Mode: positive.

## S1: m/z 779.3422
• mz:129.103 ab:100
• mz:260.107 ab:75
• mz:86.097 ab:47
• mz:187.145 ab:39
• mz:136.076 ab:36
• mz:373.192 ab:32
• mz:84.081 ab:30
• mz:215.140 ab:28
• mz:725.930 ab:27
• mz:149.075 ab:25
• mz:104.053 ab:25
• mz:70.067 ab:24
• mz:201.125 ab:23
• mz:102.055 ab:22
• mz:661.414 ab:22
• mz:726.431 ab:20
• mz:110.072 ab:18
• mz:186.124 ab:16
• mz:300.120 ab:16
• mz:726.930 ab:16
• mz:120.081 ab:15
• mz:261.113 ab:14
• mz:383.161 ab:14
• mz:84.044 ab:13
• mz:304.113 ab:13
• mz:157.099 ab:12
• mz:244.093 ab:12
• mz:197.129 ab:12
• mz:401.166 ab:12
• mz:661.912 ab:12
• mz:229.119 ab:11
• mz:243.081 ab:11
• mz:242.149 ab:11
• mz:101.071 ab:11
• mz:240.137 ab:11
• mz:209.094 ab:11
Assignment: Fragments with one fitting formula: 136.076 C8H10NO+, 129.103 C6H13N2O+, 120.081 C8H10N+, 110.072 C5H8N3+, 102.055 C4H8NO2+, 101.071 C4H9N2O+, 86.097 C5H12N+, 84.081 C5H10N+, 84.044 C4H6NO+. Often a marker: 136.076 (tyrosine immonium), 120.081 (phenylalanine immonium), 110.072 (histidine immonium); isomers are possible. Observed at 3.9 min.

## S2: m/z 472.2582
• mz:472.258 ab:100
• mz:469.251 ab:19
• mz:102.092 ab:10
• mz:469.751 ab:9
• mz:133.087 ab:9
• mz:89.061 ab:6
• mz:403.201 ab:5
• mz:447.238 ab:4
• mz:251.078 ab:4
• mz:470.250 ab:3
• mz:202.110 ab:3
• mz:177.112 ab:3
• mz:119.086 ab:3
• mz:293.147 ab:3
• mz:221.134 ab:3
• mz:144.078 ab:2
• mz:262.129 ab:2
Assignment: Fragments with one fitting formula: 119.086 C9H11+, 102.092 C5H12NO+, 89.061 C4H9O2+. Often a marker: 89.061 (polyethylene glycol unit); isomers are possible. Observed at 3.8 min.

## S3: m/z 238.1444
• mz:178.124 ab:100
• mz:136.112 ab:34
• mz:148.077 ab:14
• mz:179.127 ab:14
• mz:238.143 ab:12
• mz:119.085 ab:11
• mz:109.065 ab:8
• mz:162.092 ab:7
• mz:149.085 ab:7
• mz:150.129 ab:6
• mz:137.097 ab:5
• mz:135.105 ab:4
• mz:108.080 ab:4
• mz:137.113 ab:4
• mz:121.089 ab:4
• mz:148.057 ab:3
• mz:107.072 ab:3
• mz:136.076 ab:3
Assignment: Ion C13H20NO3+, likely [M+H]+ of C13H19NO3; structure open. Observed at 4.9 min.
Peak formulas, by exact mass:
- 238.143 = C13H20NO3+ (precursor)
- 178.124 = C11H16NO+
- 162.092 = C10H12NO+
- 150.129 = C10H16N+
- 148.077 = C9H10NO+
- 137.097 = C9H13O+
- 136.112 = C9H14N+
- 119.085 = C9H11+
- 109.065 = C7H9O+

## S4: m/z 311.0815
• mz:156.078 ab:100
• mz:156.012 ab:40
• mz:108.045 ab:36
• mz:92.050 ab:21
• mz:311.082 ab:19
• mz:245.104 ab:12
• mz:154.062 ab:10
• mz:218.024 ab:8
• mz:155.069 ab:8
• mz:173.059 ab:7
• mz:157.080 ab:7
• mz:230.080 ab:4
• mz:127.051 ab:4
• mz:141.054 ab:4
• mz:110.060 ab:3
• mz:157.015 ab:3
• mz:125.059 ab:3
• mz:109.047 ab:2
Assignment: [M+H]+ of C12H14N4O4S, probably Sulfadimethoxine, COc1cc(NS(=O)(=O)c2ccc(N)cc2)nc(OC)n1. Likely class: Benzene and substituted derivatives. Observed at 3.8 min.
Peak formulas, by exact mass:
- 311.082 = C12H15N4O4S+ (precursor)
- 245.104 = C12H13N4O2+
- 218.024 = C6H8N3O4S+ (piece *S(=O)(=O)Nc1cc(OC)nc(OC)n1)
- 156.078 = C6H10N3O2+ (piece *Nc1cc(OC)nc(OC)n1)
- 156.012 = C6H6NO2S+ (piece *S(=O)(=O)c1ccc(N)cc1)
- 154.062 = C6H8N3O2+ (piece *Nc1cc(OC)nc(OC)n1)
- 108.045 = C6H6NO+
- 92.050 = C6H6N+ (piece *c1ccc(N)cc1)
Ranked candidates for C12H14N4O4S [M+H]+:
- 79% Sulfadimethoxine, COc1cc(NS(=O)(=O)c2ccc(N)cc2)nc(OC)n1
- 9% sulphamoprine, COc1cc(OC)nc(NS(=O)(=O)c2ccc(N)cc2)n1
- 5% Sulfadoxine, COc1ncnc(NS(=O)(=O)c2ccc(N)cc2)c1OC
- 7% not listed

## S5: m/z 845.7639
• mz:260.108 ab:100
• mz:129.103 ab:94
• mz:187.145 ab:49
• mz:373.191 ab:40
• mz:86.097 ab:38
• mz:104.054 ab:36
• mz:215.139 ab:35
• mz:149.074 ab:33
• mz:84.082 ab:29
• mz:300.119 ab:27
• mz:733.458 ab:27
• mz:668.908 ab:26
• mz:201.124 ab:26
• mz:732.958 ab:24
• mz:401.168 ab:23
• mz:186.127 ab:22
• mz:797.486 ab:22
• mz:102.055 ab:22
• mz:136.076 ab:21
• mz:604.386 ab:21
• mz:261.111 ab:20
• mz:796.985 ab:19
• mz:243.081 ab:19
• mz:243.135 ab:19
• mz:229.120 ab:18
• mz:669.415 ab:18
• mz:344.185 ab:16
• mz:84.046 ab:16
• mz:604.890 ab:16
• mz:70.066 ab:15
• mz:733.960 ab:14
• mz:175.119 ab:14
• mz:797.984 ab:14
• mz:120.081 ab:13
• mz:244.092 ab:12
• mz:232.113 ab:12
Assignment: Fragments with one fitting formula: 136.076 C8H10NO+, 129.103 C6H13N2O+, 120.081 C8H10N+, 102.055 C4H8NO2+, 86.097 C5H12N+, 84.082 C5H10N+, 70.066 C4H8N+. Often a marker: 136.076 (tyrosine immonium), 86.097 (leucine or isoleucine immonium), 84.082 (lysine or pipecolate immonium); isomers are possible. Observed at 3.9 min.

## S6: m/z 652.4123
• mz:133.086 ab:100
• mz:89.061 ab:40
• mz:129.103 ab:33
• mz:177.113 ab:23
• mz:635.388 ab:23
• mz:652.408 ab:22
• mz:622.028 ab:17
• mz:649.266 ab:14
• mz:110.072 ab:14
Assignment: [M+NH4]+ of C28H58O15, probably HO-PEG14-OH, OCCOCCOCCOCCOCCOCCOCCOCCOCCOCCOCCOCCOCCOCCO. This scan alone may not settle the call. Observed at 3.5 min.
Peak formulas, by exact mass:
- 652.408 = C28H62NO15+ (precursor)
- 635.388 = C28H59O15+
- 177.113 = C8H17O4+ (piece *CCOCCOCCOCCO)
- 133.086 = C6H13O3+ (piece *CCOCCOCCO)
- 89.061 = C4H9O2+ (piece *CCOCCO)
Ranked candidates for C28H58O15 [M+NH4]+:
- 80% HO-PEG14-OH, OCCOCCOCCOCCOCCOCCOCCOCCOCCOCCOCCOCCOCCOCCO
- 20% not listed

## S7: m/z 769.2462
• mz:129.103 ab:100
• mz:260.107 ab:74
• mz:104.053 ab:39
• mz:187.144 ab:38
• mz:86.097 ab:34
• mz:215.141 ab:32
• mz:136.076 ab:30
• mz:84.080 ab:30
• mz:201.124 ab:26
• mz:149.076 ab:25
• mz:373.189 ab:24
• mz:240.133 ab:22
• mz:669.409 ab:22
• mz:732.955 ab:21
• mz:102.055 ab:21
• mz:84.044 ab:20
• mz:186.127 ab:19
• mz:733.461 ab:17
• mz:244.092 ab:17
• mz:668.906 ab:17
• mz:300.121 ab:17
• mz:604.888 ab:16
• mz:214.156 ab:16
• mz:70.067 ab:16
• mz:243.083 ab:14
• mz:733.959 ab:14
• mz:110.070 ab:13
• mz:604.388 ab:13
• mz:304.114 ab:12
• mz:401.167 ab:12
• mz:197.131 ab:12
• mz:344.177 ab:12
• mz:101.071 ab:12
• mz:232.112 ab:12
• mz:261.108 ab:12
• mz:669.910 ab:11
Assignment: Fragments with one fitting formula: 136.076 C8H10NO+, 129.103 C6H13N2O+, 102.055 C4H8NO2+, 101.071 C4H9N2O+, 86.097 C5H12N+, 84.080 C5H10N+, 84.044 C4H6NO+. Often a marker: 136.076 (tyrosine immonium), 86.097 (leucine or isoleucine immonium), 84.080 (lysine or pipecolate immonium); isomers are possible. Observed at 4.0 min.

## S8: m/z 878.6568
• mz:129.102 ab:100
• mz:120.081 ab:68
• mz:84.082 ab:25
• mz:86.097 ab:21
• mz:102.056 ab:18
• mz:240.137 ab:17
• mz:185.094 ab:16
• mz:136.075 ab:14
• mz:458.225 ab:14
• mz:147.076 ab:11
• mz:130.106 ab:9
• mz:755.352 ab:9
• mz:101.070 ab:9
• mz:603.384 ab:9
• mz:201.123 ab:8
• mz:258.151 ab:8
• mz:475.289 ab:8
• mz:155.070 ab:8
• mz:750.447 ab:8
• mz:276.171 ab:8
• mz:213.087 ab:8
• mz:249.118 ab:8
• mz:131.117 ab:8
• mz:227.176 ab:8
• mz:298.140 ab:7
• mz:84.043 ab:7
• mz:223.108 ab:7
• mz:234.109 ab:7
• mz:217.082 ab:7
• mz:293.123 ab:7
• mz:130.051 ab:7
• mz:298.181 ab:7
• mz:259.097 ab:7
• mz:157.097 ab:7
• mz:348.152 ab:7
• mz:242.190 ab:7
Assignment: Fragments with one fitting formula: 130.051 C5H8NO3+, 120.081 C8H10N+, 102.056 C4H8NO2+, 86.097 C5H12N+, 84.082 C5H10N+. Often a marker: 120.081 (phenylalanine immonium), 86.097 (leucine or isoleucine immonium), 84.082 (lysine or pipecolate immonium); isomers are possible. Observed at 4.9 min.

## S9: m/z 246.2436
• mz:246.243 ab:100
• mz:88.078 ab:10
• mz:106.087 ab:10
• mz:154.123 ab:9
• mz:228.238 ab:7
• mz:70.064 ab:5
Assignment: Composition C14H32NO2+; not identified further. Observed at 4.5 min.

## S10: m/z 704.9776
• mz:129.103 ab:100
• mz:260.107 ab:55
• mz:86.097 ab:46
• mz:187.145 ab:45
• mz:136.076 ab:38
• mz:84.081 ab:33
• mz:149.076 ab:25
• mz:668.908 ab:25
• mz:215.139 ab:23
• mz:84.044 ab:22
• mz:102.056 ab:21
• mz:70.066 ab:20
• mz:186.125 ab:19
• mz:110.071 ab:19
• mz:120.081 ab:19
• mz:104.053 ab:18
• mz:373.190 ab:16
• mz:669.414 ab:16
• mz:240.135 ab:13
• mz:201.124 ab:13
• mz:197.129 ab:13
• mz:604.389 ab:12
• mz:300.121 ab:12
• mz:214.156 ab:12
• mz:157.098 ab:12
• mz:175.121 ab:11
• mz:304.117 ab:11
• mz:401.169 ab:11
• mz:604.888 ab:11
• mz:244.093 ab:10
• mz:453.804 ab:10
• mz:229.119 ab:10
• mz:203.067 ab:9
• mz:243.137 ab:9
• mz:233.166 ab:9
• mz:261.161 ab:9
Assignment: Fragments with one fitting formula: 157.098 C7H13N2O2+, 136.076 C8H10NO+, 129.103 C6H13N2O+, 120.081 C8H10N+, 110.071 C5H8N3+, 86.097 C5H12N+, 84.081 C5H10N+, 84.044 C4H6NO+, 70.066 C4H8N+. Often a marker: 136.076 (tyrosine immonium), 120.081 (phenylalanine immonium), 110.071 (histidine immonium); isomers are possible. Observed at 3.9 min.

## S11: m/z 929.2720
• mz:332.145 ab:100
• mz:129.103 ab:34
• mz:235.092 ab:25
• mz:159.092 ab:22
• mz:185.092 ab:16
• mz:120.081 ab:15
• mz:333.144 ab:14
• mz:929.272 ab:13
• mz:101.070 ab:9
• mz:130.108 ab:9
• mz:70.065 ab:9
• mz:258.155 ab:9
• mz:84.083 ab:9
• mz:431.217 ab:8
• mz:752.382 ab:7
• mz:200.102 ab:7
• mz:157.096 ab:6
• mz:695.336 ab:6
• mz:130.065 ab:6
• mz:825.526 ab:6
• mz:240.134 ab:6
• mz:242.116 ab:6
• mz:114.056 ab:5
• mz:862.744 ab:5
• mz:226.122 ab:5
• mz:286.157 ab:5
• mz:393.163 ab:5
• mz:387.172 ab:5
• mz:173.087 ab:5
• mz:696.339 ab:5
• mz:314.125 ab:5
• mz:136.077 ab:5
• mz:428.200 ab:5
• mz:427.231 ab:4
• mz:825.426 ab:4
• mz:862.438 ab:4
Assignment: Fragments with one fitting formula: 159.092 C10H11N2+, 129.103 C6H13N2O+, 120.081 C8H10N+, 114.056 C5H8NO2+, 70.065 C4H8N+. Often a marker: 159.092 (tryptophan immonium); isomers are possible. Observed at 4.3 min.

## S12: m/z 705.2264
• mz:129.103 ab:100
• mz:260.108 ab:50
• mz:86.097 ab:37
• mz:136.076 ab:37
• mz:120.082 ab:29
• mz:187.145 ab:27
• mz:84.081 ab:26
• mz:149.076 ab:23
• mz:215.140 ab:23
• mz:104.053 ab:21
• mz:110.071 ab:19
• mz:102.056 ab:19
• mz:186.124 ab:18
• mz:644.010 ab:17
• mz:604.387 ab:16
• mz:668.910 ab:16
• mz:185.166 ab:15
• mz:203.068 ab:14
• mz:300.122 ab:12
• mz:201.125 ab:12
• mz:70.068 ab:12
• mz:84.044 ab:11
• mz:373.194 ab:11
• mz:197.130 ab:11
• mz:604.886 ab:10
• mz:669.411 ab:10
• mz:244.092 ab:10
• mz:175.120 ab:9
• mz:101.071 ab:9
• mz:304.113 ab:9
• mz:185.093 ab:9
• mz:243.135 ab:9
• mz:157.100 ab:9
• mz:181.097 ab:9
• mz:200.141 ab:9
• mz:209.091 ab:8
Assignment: Fragments with one fitting formula: 136.076 C8H10NO+, 129.103 C6H13N2O+, 120.082 C8H10N+, 110.071 C5H8N3+, 101.071 C4H9N2O+, 86.097 C5H12N+, 84.081 C5H10N+, 84.044 C4H6NO+. Often a marker: 136.076 (tyrosine immonium), 120.082 (phenylalanine immonium), 110.071 (histidine immonium); isomers are possible. Observed at 4.0 min.

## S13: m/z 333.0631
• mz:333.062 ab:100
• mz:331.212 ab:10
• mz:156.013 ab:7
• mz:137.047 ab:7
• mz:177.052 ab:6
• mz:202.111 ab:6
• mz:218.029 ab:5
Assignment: Tentative composition C12H14N4NaO4S+. This scan alone may not settle the call. Observed at 3.8 min.

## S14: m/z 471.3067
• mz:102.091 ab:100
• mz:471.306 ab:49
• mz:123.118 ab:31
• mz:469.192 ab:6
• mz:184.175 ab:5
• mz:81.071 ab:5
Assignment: Ion C24H43N2O7+, likely [M+H]+ of C24H42N2O7; structure open. Observed at 4.6 min.
Peak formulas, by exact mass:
- 471.306 = C24H43N2O7+ (precursor)
- 123.118 = C9H15+
- 102.091 = C5H12NO+
- 81.071 = C6H9+

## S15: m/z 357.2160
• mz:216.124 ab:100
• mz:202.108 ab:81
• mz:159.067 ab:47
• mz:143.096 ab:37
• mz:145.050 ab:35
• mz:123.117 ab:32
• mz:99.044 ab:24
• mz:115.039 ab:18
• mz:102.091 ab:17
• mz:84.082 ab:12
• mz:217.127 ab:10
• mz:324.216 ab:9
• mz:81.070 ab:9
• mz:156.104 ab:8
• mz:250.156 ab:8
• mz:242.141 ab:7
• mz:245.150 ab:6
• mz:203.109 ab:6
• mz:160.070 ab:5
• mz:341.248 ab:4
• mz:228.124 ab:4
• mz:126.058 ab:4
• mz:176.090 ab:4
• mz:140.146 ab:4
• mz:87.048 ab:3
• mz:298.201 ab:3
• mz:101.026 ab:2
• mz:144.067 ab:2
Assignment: Reads as magnesium adduct ion (MgC17H34N2O2Cl+). Observed at 3.4 min.

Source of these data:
Sample origin: Mus musculus
Acquired on: impact
Preparation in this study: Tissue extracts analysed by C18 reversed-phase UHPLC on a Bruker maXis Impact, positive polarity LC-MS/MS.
Treatment: Trichomonas colonization
Material: uterus
Method: C18 RP-UHPLC positive maXis Impact
